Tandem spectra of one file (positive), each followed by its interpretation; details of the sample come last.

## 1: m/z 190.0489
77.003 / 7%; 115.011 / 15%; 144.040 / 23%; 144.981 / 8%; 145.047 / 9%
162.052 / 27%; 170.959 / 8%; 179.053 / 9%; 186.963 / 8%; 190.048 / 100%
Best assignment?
Composition C10H8NO3+; not identified further. This scan alone may not settle the call. Eluted at 133 s.

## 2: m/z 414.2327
132.067 / 8%; 139.085 / 12% (C5H9N5+•); 167.080 / 18% (C8H11N2O2+); 169.137 / 7%; 184.096 / 7% (C9H14NO3+)
209.088 / 20% (C5H13N4O5+); 226.121 / 17% (C15H16NO+); 283.138 / 14% (C12H19N4O4+); 301.148 / 9% (C12H21N4O5+); 414.231 / 100% (C18H32N5O6+ (precursor))
What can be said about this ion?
Ion formula probably C18H32N5O6+. This scan alone may not settle the call. Confidence 0.53. Eluted at 129 s.

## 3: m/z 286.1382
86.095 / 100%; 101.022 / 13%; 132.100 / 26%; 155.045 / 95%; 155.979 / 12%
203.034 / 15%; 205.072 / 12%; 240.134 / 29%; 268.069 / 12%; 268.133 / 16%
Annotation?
Ion formula probably C12H20N3O5+. This scan alone may not settle the call. Eluted at 135 s.

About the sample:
Organism: Homo sapiens
Acquired on: maXis impact HD
Extract: 90% ethanol-water
Material: stool (fecal swab)
Method: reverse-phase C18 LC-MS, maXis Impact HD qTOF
Title: American Gut Phase 1 - Metabolomics
